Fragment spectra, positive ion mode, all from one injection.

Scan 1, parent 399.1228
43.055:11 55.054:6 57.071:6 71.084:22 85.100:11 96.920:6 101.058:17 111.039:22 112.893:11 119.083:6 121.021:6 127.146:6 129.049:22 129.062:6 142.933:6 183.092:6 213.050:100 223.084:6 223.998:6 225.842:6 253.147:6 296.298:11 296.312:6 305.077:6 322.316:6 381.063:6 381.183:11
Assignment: Low-mass fragments fit 85.100 C6H13+, 71.084 C5H11+, 57.071 C4H9+, 55.054 C4H7+, 43.055 C3H7+. No confident formula. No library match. The spectrum may be mixed. Observed at 15 s.

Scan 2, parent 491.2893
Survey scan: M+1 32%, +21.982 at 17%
57.068:87[C4H9+] 127.864:5 128.022:5 129.945:5 131.117:5 149.095:59[C10H13O+] 163.112:5[C11H15O+] 205.162:23 267.036:18 267.056:9 271.111:14[C13H20O4P+] 271.125:5 285.110:5 286.121:9 286.136:9 323.071:9 323.106:55[C16H20O5P+ (C12H24 lost)] 377.977:5 379.161:100 379.216:5 435.228:79[C24H36O5P+ (C4H8 lost)] 491.292:28[C28H44O5P+ precursor]
Assignment: C28H44O5P+; most likely C28H43O5P as [M+H]+. No structure assigned. Observed at 20 s.

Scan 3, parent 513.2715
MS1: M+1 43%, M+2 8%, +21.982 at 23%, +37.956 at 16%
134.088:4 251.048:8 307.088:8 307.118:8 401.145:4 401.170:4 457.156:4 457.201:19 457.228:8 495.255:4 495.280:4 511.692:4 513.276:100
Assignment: Composition C28H43NaO5P+; not identified further. Another ion of the same compound would help confirm this. Observed at 20 s.

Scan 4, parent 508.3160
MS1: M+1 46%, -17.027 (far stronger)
379.153:100 379.191:50 435.225:100[C24H36O5P+ (C4H11N lost)] 491.270:50
Assignment: Composition C28H47NO5P+; not identified further. Another ion of the same compound would help confirm this. Observed at 21 s.

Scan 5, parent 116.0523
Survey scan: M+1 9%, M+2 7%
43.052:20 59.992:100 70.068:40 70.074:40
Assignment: Tentative composition C5H10NS+. A better scan would help confirm this. Much of the strong signal is not assigned to this ion. Observed at 22 s.

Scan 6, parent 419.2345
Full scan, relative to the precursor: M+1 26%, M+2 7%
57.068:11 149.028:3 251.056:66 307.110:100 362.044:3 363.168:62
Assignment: Tentative composition C24H36O4P+. Possibly formed in the source. Much of the strong signal is not assigned to this ion. Observed at 24 s.

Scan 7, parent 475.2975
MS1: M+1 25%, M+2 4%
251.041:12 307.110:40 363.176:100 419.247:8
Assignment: Composition C28H44O4P+; not identified further. A better scan would help confirm this. Much of the strong signal is not assigned to this ion. Observed at 24 s.

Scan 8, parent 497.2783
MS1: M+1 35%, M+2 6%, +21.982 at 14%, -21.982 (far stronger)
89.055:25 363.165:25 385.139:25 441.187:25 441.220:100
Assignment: Composition C28H43NaO4P+; not identified further. Another ion of the same compound would help confirm this. Observed at 24 s.

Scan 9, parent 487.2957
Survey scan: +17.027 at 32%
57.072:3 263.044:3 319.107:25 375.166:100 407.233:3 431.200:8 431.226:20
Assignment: Tentative composition C29H44O4P+. A better scan would help confirm this. Much of the strong signal is not assigned to this ion. Observed at 25 s.

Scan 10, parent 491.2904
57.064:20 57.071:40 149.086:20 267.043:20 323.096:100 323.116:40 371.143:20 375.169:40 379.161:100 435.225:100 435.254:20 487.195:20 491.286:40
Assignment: Composition C28H44O5P+; not identified further. A better scan would help confirm this. Much of the strong signal is not assigned to this ion. Observed at 25 s.

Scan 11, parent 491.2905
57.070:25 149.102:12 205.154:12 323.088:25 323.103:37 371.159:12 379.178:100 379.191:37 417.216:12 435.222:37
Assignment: Composition C28H44O5P+; not identified further. A better scan would help confirm this. Much of the strong signal is not assigned to this ion. Observed at 25 s.

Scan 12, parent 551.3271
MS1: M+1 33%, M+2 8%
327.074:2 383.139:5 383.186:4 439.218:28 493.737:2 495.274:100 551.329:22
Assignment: Tentative composition C34H48O4P+. A better scan would help confirm this. Much of the strong signal is not assigned to this ion. Observed at 26 s.

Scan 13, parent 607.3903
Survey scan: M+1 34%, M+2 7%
439.206:6[C26H32O4P+ (C12H24 lost)] 495.268:85[C30H40O4P+ (C8H16 lost)] 551.329:100[C34H48O4P+ (C4H8 lost)] 607.385:26[C38H56O4P+ precursor]
Assignment: Tentative composition C38H56O4P+. Observed at 26 s.
Structure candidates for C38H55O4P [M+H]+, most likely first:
  CC(C)(C)c1ccc(OP(=O)(Oc2ccc(C(C)(C)C)cc2C(C)(C)C)Oc2ccc(C(C)(C)C)cc2C(C)(C)C)cc1 (in silico), p=0.14
  something else, p=0.86

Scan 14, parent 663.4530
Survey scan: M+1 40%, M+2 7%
495.262:12[C30H40O4P+ (C12H24 lost)] 551.325:54[C34H48O4P+ (C8H16 lost)] 607.392:100[C38H56O4P+ (C4H8 lost)] 663.452:50[C42H64O4P+ precursor]
Assignment: [M+H]+ of C42H63O4P, probably Tris(2,4-di-tert-butylphenyl)phosphate, CC(C)(C)c1ccc(OP(=O)(Oc2ccc(C(C)(C)C)cc2C(C)(C)C)Oc2ccc(C(C)(C)C)cc2C(C)(C)C)c(C(C)(C)C)c1. Likely class: Organic phosphoric acids and derivatives. Observed at 26 s.
Structure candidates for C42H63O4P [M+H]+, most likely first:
  Tris(2,4-di-tert-butylphenyl)phosphate, CC(C)(C)c1ccc(OP(=O)(Oc2ccc(C(C)(C)C)cc2C(C)(C)C)Oc2ccc(C(C)(C)C)cc2C(C)(C)C)c(C(C)(C)C)c1, p=0.78
  something else, p=0.22

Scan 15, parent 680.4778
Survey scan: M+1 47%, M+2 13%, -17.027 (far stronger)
495.265:7[C30H40O4P+ (C12H27N lost)] 551.329:35[C34H48O4P+ (C8H19N lost)] 568.315:2 607.392:66[C38H56O4P+ (C4H11N lost)] 663.452:100[C42H64O4P+ (NH3 lost)]
Assignment: [M+NH4]+ of C42H63O4P, probably Tris(2,4-di-tert-butylphenyl)phosphate, CC(C)(C)c1ccc(OP(=O)(Oc2ccc(C(C)(C)C)cc2C(C)(C)C)Oc2ccc(C(C)(C)C)cc2C(C)(C)C)c(C(C)(C)C)c1. Likely class: Organic phosphoric acids and derivatives. Observed at 26 s.
Structure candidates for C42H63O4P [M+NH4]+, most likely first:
  Tris(2,4-di-tert-butylphenyl)phosphate, CC(C)(C)c1ccc(OP(=O)(Oc2ccc(C(C)(C)C)cc2C(C)(C)C)Oc2ccc(C(C)(C)C)cc2C(C)(C)C)c(C(C)(C)C)c1, p=0.73
  tris(3,5-ditert-butylphenyl) phosphate, CC(C)(C)c1cc(OP(=O)(Oc2cc(C(C)(C)C)cc(C(C)(C)C)c2)Oc2cc(C(C)(C)C)cc(C(C)(C)C)c2)cc(C(C)(C)C)c1, p=0.04
  something else, p=0.23

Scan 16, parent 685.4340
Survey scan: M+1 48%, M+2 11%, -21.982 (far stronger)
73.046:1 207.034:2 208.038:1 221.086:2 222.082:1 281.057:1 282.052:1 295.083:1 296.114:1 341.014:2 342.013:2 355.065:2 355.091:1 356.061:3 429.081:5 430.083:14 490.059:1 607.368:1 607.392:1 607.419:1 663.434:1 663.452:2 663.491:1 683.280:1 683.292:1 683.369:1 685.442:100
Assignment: Reads as siloxane background ion. Observed at 26 s.

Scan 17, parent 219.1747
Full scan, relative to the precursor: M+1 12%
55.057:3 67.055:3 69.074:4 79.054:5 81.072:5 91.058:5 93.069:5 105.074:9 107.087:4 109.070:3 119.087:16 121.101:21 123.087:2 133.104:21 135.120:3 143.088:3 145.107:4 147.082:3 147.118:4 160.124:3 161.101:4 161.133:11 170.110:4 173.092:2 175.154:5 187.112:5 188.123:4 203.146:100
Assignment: Low-mass fragments fit 121.101 C9H13+, 79.054 C6H7+. No confident formula. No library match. Observed at 27 s.

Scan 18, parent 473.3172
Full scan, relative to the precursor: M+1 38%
305.131:11[C17H22O3P+ (C12H24 lost)] 361.191:100[C21H30O3P+ (C8H16 lost)] 417.259:30
Assignment: C29H46O3P+; most likely C29H45O3P as [M+H]+. No structure assigned. Likely class: Benzene and substituted derivatives. Observed at 28 s.
Structure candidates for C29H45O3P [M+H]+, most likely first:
  CC(C)(C)c1ccc(OP(C)(=O)Oc2ccc(C(C)(C)C)cc2C(C)(C)C)c(C(C)(C)C)c1, p=0.30
  bis(2,4-ditert-butylphenyl) methyl phosphite, COP(Oc1ccc(C(C)(C)C)cc1C(C)(C)C)Oc1ccc(C(C)(C)C)cc1C(C)(C)C, p=0.11
  Cc1cc(C(C)(C)C)c(OP(O)Oc2ccc(C(C)(C)C)cc2C(C)(C)C)c(C(C)(C)C)c1, p=0.04
  Cc1cc(C(C)(C)C)cc(C(C)(C)C)c1OP(O)Oc1ccc(C(C)(C)C)cc1C(C)(C)C, p=0.03
  something else, p=0.52

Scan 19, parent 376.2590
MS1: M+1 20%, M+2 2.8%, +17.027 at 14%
57.070:2[C4H9+ (*C(C)(C)C)] 209.126:3 275.178:1 292.203:4[C16H26N3O2+ (*Nc1cc(NC(=O)C(C)(C)C)cc(NC(=O)C(C)(C)C)c1)] 293.183:6[C16H25N2O3+ (C5H9N lost)] 302.185:11[C17H24N3O2+ (C4H10O lost)] 358.244:1 376.258:100[C21H34N3O3+ precursor]
Assignment: [M+H]+ of C21H33N3O3, probably CC(C)(C)C(=O)Nc1cc(NC(=O)C(C)(C)C)cc(NC(=O)C(C)(C)C)c1. Likely class: Benzene and substituted derivatives. Observed at 29 s.
Structure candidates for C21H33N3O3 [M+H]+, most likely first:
  CC(C)(C)C(=O)Nc1cc(NC(=O)C(C)(C)C)cc(NC(=O)C(C)(C)C)c1, p=0.76
  something else, p=0.24

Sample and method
Organism or sample type: Homo sapiens
Mass spectrometer: ABI Sciex 6600 TripleTOF
Material: Cultured cells
Genotype: wild type
Strain: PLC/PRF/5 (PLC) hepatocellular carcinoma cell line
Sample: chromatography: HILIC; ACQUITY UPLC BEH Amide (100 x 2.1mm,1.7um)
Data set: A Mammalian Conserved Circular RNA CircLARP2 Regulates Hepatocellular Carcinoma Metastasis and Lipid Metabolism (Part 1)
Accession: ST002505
